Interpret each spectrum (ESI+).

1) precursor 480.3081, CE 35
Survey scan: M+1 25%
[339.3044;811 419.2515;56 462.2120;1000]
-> Tentative composition C23H47NO7P+. Much of the strong signal is not assigned to this ion. Retention 86.1 min.

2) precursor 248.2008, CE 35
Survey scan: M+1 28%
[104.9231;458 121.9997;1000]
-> Tentative composition C16H26NO+. A better scan would help confirm this. Much of the strong signal is not assigned to this ion. Retention 86.1 min.

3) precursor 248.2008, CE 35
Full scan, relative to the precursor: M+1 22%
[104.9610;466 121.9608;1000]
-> Tentative composition C16H26NO+. A better scan would help confirm this. Much of the strong signal is not assigned to this ion. Retention 86.2 min.

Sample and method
Listed for the study as a whole: Petroselinum crispum, blank sample
Instrument: LTQ-FT (Thermo Fisher Scientific)
Sample: cultivar: Paramount; treatment: greenhouse grown, 34S labeled; tissue: shoot; organism: Petroselinum crispum
Study: LC-MS analysis of parsley
